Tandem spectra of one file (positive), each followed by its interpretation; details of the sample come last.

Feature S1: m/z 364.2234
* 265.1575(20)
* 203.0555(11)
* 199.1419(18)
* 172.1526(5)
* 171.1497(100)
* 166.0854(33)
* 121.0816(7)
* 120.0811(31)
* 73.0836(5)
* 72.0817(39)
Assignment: [M+H]+ of C19H29N3O4; probably Val-Val-Phe, CC(C)C(N)C(=O)NC(C(=O)NC(Cc1ccccc1)C(=O)O)C(C)C or a near isomer. Likely class: Polypeptides. Estimated probability 0.73. RT 217 s.
Assigned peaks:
- m/z 72.0817 C4H10N+
- m/z 120.0811 C8H10N+
- m/z 166.0854 C9H12NO2+
- m/z 171.1497 C9H19N2O+
- m/z 265.1575 C17H19N3+•
Chance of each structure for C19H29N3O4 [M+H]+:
- 0.73 Val-Val-Phe, CC(C)C(N)C(=O)NC(C(=O)NC(Cc1ccccc1)C(=O)O)C(C)C
- 0.27 something else

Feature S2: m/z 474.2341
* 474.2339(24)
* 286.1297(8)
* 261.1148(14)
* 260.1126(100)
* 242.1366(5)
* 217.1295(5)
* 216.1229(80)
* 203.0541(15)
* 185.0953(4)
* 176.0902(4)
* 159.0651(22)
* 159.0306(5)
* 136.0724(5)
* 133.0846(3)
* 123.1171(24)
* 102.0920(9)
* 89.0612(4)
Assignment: Best ion formula, uncertain: C22H36NO10+. Estimated probability 0.70. RT 217 s.
Assigned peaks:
- m/z 102.0920 C5H12NO+
- m/z 123.1171 C9H15+
- m/z 159.0651 C7H11O4+
- m/z 176.0902 C7H14NO4+
- m/z 203.0541 C8H11O6+
- m/z 216.1229 C10H18NO4+
- m/z 242.1366 C12H20NO4+
- m/z 260.1126 C11H18NO6+
- m/z 286.1297 C13H20NO6+
- m/z 474.2339 C22H36NO10+ (precursor)

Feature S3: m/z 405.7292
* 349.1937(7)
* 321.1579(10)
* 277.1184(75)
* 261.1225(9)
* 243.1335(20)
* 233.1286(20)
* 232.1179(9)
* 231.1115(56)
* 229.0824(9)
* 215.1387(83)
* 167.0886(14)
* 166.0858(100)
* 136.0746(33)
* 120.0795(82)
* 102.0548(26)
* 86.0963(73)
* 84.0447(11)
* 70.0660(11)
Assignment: Small ions: 102.0548 C4H8NO2+, 86.0963 C5H12N+, 84.0447 C4H6NO+, 70.0660 C4H8N+. Commonly read as 86.0963 (leucine or isoleucine immonium), though other structures fit. No confident formula. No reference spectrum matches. RT 223 s.

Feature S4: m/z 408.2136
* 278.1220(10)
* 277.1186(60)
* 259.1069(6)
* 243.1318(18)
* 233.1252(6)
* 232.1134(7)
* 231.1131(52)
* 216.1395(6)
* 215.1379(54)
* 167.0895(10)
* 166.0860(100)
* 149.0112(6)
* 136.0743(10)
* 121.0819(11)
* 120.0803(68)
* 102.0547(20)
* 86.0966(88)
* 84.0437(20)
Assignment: Likely formula C20H29N3O6 ([M+H]+, ion C20H30N3O6+). Estimated probability 0.99. RT 223 s.
Assigned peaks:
- m/z 84.0437 C4H6NO+
- m/z 86.0966 C5H12N+
- m/z 102.0547 C4H8NO2+
- m/z 120.0803 C8H10N+
- m/z 136.0743 C8H10NO+
- m/z 166.0860 C9H12NO2+
- m/z 215.1379 C10H19N2O3+
- m/z 231.1131 C13H15N2O2+
- m/z 243.1318 C11H19N2O4+
- m/z 259.1069 C14H15N2O3+
- m/z 277.1186 C14H17N2O4+
Chance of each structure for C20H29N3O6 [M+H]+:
- 0.17 Ile-Glu-Phe, CCC(C)C(N)C(=O)NC(CCC(=O)O)C(=O)NC(Cc1ccccc1)C(=O)O
- 0.13 Leu-Glu-Phe, CC(C)CC(N)C(=O)NC(CCC(=O)O)C(=O)NC(Cc1ccccc1)C(=O)O
- 0.70 something else

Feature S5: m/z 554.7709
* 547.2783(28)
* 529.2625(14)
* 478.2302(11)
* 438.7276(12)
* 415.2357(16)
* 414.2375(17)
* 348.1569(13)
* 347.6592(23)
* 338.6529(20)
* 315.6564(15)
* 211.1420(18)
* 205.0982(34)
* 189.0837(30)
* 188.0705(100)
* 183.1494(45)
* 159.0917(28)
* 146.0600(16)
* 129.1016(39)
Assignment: No confident formula. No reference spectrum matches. RT 226 s.

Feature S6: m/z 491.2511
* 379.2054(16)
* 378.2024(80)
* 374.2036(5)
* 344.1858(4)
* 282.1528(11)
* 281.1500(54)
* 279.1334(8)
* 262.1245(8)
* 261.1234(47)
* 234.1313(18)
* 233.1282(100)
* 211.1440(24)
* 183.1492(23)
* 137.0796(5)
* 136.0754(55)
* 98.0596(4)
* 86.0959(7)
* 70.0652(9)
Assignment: Small ions: 86.0959 C5H12N+, 70.0652 C4H8N+. No confident formula. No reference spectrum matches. RT 227 s.

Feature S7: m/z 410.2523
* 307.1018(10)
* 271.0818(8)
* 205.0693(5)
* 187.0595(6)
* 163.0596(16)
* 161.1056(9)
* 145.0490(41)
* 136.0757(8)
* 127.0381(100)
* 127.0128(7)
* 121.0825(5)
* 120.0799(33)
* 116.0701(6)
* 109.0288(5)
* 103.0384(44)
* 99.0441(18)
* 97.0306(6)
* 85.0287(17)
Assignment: Small ions: 136.0757 C8H10NO+, 120.0799 C8H10N+, 116.0701 C5H10NO2+, 103.0384 C4H7O3+, 99.0441 C5H7O2+, 85.0287 C4H5O2+. Commonly read as 120.0799 (phenylalanine immonium), though other structures fit. Candidate ion formulas, none certain: C22H36NO6+ 0.35. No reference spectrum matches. RT 232 s.

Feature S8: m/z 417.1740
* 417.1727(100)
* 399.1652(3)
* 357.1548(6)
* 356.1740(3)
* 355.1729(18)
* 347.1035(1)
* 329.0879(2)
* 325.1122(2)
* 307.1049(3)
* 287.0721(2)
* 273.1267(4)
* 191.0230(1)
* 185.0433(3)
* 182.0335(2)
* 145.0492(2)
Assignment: [M+Na]+ of C17H30O10; probably CCCC(C)OC1OC(COC(=O)CC(C)(O)CC(=O)O)C(O)C(O)C1O or a near isomer. Estimated probability 0.71. RT 233 s.
Assigned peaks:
- m/z 145.0492 C6H9O4+
- m/z 185.0433 C8H9O5+
- m/z 287.0721 C10H16NaO8+
- m/z 325.1122 C12H21O10+
- m/z 355.1729 C16H28NaO7+
- m/z 357.1548 C17H25O8+
- m/z 417.1727 C17H30NaO10+ (precursor)
Chance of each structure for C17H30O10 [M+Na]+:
- 0.71 CCCC(C)OC1OC(COC(=O)CC(C)(O)CC(=O)O)C(O)C(O)C1O
- 0.29 something else

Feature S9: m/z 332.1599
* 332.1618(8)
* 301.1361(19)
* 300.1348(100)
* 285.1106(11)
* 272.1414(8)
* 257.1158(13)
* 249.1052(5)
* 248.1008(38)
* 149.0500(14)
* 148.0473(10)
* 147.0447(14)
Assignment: Best ion formula, uncertain: C17H22N3O4+. Estimated probability 0.70. RT 238 s.
Assigned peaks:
- m/z 147.0447 C9H7O2+
- m/z 248.1008 C12H14N3O3+
- m/z 257.1158 C16H17O3+
- m/z 300.1348 C16H18N3O3+
- m/z 332.1618 C17H22N3O4+ (precursor)

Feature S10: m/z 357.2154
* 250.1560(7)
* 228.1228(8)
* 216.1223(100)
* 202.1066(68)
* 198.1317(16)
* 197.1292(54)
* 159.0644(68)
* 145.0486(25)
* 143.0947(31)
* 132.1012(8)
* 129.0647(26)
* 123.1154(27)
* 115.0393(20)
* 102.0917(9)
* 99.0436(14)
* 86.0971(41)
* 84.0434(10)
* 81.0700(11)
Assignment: Likely magnesium adduct ion: MgC17H34N2O2Cl+. Estimated probability 0.51. RT 243 s.

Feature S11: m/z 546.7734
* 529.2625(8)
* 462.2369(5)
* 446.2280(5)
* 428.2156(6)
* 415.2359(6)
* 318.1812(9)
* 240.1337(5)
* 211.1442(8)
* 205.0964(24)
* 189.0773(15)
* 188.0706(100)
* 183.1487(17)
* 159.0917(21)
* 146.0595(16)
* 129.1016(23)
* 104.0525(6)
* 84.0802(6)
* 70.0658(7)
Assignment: Small ions: 84.0802 C5H10N+, 70.0658 C4H8N+. No confident formula. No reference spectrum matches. RT 248 s.

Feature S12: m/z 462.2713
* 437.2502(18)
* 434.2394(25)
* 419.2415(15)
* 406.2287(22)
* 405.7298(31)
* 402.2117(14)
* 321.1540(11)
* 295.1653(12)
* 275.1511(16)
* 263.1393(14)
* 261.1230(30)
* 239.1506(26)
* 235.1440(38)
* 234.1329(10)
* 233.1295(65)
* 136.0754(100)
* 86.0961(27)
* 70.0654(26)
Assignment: Mass differences fit C2H4 to 434.2394. Small ions: 86.0961 C5H12N+, 70.0654 C4H8N+. Commonly read as 86.0961 (leucine or isoleucine immonium), 70.0654 (proline immonium), though other structures fit. No confident formula. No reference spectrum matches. RT 249 s.

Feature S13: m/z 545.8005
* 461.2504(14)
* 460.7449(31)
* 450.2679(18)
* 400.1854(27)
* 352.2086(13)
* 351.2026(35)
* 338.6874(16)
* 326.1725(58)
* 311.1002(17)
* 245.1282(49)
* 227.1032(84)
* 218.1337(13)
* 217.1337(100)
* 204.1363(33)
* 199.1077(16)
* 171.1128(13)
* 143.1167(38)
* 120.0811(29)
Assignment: Small ions: 120.0811 C8H10N+. Commonly read as 120.0811 (phenylalanine immonium), though other structures fit. No confident formula. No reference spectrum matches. RT 253 s.

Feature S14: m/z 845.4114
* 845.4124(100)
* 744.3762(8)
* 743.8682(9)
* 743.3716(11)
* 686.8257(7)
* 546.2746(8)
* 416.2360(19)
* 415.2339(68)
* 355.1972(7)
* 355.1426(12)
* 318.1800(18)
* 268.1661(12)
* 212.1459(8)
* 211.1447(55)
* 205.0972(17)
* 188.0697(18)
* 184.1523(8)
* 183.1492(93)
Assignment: No confident formula. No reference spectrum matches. RT 254 s.

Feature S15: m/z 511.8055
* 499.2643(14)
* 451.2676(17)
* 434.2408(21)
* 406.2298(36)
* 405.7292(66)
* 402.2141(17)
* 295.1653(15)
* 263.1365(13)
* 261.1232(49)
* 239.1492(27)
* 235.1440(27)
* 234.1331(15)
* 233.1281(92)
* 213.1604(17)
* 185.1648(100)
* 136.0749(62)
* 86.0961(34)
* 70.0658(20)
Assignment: Small ions: 86.0961 C5H12N+, 70.0658 C4H8N+. Commonly read as 86.0961 (leucine or isoleucine immonium), 70.0658 (proline immonium), though other structures fit. No confident formula. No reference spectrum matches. RT 257 s.

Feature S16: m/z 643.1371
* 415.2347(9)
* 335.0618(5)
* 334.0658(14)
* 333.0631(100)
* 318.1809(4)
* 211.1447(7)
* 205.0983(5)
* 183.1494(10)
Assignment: Best ion formula, uncertain: C24H28N8NaO8S2+. This scan alone may not settle the call. Estimated probability 0.78. RT 263 s.
Assigned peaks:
- m/z 183.1494 C10H19N2O+
- m/z 415.2347 C23H27N8+

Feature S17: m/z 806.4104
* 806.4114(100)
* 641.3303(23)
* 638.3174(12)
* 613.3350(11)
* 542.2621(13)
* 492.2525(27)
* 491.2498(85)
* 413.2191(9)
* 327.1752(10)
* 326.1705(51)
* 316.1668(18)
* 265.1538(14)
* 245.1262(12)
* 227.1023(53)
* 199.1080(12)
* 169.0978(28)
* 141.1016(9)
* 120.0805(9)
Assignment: [M+H]+ of C41H55N7O10; probably CC(N)C(=O)N1CCCC1C(=O)NC(Cc1ccccc1)C(=O)N1CCCC1C(=O)NC(CCC(=O)O)C(=O)NC(C(=O)NC(Cc1ccccc1)C(=O)O)C(C)C or a near isomer. Likely class: Carboxylic acids and derivatives. Estimated probability 0.74. RT 271 s.
Assigned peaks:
- m/z 120.0805 C8H10N+
- m/z 141.1016 C7H13N2O+
- m/z 169.0978 C8H13N2O2+
- m/z 199.1080 C9H15N2O3+
- m/z 265.1538 C14H21N2O3+
- m/z 806.4114 C41H56N7O10+ (precursor)
Chance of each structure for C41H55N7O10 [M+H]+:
- 0.74 CC(N)C(=O)N1CCCC1C(=O)NC(Cc1ccccc1)C(=O)N1CCCC1C(=O)NC(CCC(=O)O)C(=O)NC(C(=O)NC(Cc1ccccc1)C(=O)O)C(C)C
- 0.26 something else

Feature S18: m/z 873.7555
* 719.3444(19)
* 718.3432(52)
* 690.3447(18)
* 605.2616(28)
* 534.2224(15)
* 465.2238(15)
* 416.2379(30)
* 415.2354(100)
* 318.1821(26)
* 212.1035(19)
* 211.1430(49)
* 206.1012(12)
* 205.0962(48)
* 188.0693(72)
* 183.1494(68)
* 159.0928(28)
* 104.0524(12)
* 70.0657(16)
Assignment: Small ions: 70.0657 C4H8N+. Commonly read as 70.0657 (proline immonium), though other structures fit. No confident formula. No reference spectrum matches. RT 280 s.

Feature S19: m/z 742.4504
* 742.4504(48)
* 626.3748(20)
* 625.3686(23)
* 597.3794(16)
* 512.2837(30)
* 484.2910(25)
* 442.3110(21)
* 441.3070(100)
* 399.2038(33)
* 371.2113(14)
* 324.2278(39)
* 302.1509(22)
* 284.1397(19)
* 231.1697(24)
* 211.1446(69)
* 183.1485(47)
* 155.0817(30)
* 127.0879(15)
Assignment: [M+H]+ of C38H59N7O8; a weak lead is CCC(C)C(NC(=O)C(NC(=O)C1CCCN1C(=O)C(Cc1ccccc1)NC(=O)C1CCCN1C(=O)CN)C(C)CC)C(=O)NC(C(=O)O)C(C)C or something close to it. Likely class: Polypeptides. Estimated probability 0.52. RT 286 s.
Assigned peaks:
- m/z 155.0817 C7H11N2O2+
- m/z 183.1485 C10H19N2O+
- m/z 211.1446 C11H19N2O2+
- m/z 231.1697 C11H23N2O3+
- m/z 284.1397 C16H18N3O2+
- m/z 324.2278 C17H30N3O3+
- m/z 626.3748 C35H52N3O7+
- m/z 742.4504 C38H60N7O8+ (precursor)
Chance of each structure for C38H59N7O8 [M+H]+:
- 0.42 CCC(C)C(NC(=O)C(NC(=O)C1CCCN1C(=O)C(Cc1ccccc1)NC(=O)C1CCCN1C(=O)CN)C(C)CC)C(=O)NC(C(=O)O)C(C)C
- 0.12 CCC(C)C(NC(=O)C1CCCN1C(=O)C(Cc1ccccc1)NC(=O)C1CCCN1C(=O)CN)C(=O)NC(CC(C)C)C(=O)NC(C(=O)O)C(C)C
- 0.46 something else

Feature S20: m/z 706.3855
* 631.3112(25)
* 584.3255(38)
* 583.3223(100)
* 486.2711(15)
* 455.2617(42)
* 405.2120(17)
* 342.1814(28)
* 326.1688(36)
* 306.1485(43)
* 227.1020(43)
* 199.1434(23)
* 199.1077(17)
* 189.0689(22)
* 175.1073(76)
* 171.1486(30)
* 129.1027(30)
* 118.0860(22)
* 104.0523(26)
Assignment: Small ions: 129.1027 C6H13N2O+, 118.0860 C5H12NO2+. No confident formula. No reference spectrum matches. RT 292 s.

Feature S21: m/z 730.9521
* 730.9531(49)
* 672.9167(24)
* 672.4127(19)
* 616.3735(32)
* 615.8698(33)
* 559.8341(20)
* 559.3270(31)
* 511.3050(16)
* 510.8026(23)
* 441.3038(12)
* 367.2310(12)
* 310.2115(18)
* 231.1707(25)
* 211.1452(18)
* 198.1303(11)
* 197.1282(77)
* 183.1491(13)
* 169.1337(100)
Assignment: Small ions: 169.1337 C9H17N2O+. No confident formula. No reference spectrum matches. RT 294 s.

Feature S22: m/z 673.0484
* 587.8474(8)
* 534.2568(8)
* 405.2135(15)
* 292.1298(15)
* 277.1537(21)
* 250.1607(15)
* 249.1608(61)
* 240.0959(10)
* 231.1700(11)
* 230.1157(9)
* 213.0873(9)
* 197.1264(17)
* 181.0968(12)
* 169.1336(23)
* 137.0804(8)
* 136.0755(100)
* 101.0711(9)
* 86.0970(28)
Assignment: Small ions: 169.1336 C9H17N2O+, 101.0711 C4H9N2O+, 86.0970 C5H12N+. Commonly read as 86.0970 (leucine or isoleucine immonium), though other structures fit. No confident formula. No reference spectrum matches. RT 299 s.

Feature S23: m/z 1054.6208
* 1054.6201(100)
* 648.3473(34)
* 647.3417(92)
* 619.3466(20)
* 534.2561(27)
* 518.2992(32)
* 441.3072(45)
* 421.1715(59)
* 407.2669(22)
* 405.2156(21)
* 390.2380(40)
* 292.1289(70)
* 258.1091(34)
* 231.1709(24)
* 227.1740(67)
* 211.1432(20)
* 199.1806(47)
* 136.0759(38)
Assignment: Small ions: 136.0759 C8H10NO+. Commonly read as 136.0759 (tyrosine immonium), though other structures fit. No confident formula. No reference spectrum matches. RT 308 s.

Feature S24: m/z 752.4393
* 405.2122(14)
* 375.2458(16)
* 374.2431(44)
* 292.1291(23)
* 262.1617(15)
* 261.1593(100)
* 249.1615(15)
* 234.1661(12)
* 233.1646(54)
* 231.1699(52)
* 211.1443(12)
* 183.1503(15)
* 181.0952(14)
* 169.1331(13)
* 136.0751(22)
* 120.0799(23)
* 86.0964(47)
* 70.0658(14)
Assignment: Small ions: 120.0799 C8H10N+, 86.0964 C5H12N+, 70.0658 C4H8N+. Commonly read as 120.0799 (phenylalanine immonium), 86.0964 (leucine or isoleucine immonium), though other structures fit. No confident formula. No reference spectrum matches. RT 320 s.

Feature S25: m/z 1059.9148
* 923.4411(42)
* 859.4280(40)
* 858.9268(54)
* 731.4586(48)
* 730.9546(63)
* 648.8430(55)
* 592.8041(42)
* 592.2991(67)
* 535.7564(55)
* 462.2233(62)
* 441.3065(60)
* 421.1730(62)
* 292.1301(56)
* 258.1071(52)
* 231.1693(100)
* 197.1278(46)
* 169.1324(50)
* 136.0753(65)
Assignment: No confident formula. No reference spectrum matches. RT 331 s.

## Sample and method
Source given for the study: food metagenome
MS platform: maXis
This injection: material: nesquik chocolate milk; method: dilution 1x
Dataset: GFOP - subsets - Qemistree
